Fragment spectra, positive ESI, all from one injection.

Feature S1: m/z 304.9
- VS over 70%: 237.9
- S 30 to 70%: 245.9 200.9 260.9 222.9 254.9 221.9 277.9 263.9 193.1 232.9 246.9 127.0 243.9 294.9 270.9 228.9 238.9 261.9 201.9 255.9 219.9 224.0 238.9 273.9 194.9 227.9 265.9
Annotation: Reads as inorganic or metal-containing ion. Estimated probability 0.65. Retention 831 s.

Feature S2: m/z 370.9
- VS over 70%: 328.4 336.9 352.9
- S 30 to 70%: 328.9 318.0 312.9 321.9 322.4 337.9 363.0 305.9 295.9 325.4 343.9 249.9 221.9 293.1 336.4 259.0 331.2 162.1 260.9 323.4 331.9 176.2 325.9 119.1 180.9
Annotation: Reads as inorganic or metal-containing ion. Estimated probability 0.65. Retention 827 s.

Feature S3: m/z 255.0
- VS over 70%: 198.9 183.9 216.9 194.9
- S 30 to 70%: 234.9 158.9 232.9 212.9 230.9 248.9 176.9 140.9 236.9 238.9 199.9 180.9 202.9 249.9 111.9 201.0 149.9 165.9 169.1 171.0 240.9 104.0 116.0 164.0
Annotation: Reads as inorganic or metal-containing ion. Estimated probability 0.65. Retention 825 s.

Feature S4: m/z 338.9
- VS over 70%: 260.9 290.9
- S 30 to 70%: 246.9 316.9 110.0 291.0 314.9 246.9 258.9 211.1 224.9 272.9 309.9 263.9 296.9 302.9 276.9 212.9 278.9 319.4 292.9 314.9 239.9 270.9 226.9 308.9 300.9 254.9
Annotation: Reads as inorganic or metal-containing ion. Estimated probability 0.65. Retention 813 s.

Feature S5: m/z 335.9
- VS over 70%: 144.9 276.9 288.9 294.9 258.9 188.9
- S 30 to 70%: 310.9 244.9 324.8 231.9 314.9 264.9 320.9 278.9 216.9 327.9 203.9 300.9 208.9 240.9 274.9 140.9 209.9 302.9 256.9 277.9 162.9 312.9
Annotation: Reads as inorganic or metal-containing ion. Estimated probability 0.65. Retention 807 s.

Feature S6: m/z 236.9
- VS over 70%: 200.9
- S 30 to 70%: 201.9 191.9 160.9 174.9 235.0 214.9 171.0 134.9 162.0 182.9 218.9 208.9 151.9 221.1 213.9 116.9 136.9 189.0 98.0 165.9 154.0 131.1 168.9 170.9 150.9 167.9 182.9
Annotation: Reads as inorganic or metal-containing ion. Estimated probability 0.65. Retention 835 s.

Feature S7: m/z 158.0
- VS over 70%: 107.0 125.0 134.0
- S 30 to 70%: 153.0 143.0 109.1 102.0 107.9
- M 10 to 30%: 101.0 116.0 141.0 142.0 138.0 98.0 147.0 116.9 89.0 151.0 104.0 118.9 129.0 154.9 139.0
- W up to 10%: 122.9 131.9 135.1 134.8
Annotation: Reads as inorganic or metal-containing ion. Estimated probability 0.65. Retention 822 s.

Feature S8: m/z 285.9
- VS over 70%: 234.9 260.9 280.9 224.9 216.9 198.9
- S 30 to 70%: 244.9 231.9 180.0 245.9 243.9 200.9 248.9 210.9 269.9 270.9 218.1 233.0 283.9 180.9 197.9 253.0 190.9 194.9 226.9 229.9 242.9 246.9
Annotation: Reads as inorganic or metal-containing ion. Estimated probability 0.65. Retention 813 s.

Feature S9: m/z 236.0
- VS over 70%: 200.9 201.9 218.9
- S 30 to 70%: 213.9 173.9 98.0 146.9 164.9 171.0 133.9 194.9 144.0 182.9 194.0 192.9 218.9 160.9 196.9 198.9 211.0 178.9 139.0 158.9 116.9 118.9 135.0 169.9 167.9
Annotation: Reads as inorganic or metal-containing ion. Estimated probability 0.65. Retention 821 s.

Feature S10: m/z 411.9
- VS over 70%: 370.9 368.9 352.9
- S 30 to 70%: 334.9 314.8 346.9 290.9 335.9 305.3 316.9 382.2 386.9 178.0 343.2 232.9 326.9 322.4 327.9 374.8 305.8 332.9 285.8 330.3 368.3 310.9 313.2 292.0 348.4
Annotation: Reads as inorganic or metal-containing ion. Estimated probability 0.65. Retention 828 s.

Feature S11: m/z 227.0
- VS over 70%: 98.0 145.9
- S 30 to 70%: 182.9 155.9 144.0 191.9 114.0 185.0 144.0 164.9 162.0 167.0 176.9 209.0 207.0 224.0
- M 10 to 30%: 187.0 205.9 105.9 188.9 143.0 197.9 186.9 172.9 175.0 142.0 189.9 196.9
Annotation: Reads as inorganic or metal-containing ion. Estimated probability 0.65. Retention 832 s.

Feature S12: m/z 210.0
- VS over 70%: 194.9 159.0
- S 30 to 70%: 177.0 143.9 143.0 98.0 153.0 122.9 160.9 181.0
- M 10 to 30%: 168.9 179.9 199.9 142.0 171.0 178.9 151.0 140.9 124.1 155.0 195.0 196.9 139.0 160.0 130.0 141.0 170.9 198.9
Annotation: Reads as inorganic or metal-containing ion. Estimated probability 0.65. Retention 811 s.

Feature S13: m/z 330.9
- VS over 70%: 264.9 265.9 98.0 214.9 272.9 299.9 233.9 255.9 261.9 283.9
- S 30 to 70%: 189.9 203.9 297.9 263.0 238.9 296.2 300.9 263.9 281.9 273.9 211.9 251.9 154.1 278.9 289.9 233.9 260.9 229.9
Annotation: Reads as inorganic or metal-containing ion. Estimated probability 0.65. Retention 828 s.

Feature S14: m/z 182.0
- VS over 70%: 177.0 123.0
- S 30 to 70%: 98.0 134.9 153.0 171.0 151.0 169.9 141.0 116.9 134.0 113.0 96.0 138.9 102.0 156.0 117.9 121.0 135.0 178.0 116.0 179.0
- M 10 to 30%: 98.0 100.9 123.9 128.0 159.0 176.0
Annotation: Reads as inorganic or metal-containing ion. Estimated probability 0.65. Retention 809 s.

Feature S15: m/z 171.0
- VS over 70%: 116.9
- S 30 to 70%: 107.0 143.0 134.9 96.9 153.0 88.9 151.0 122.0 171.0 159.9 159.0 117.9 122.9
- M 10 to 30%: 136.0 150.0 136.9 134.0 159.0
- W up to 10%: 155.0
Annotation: Reads as inorganic or metal-containing ion. Estimated probability 0.65. Retention 815 s.

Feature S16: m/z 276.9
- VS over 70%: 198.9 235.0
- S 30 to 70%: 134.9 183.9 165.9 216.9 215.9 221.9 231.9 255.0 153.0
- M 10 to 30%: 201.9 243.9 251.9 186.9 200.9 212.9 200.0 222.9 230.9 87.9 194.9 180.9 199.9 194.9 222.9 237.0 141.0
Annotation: Reads as inorganic or metal-containing ion. Estimated probability 0.65. Retention 822 s.

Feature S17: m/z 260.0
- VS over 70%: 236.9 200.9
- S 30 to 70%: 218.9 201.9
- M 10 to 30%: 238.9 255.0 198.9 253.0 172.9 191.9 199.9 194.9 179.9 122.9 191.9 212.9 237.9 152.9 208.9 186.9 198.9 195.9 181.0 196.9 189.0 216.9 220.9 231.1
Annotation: Reads as inorganic or metal-containing ion. Estimated probability 0.65. Retention 811 s.

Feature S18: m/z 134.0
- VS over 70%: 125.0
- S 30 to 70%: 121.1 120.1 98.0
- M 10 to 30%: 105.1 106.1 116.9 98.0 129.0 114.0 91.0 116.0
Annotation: Reads as inorganic or metal-containing ion. This scan alone may not settle the call. Estimated probability 0.72. Retention 829 s.

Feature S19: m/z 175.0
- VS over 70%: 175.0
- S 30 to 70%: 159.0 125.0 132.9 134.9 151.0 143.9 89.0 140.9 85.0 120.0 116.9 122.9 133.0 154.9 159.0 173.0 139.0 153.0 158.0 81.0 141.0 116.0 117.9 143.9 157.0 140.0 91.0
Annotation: Reads as inorganic or metal-containing ion. Estimated probability 0.65. Retention 823 s.

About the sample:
Species: Homo sapiens
Instrument: maXis
This injection: material: sputum; clinical group: cystic fibrosis; extract: ethyl acetate then methanol; method: maXis qTOF, positive mode
Dataset: 4y longitudinal
Accession: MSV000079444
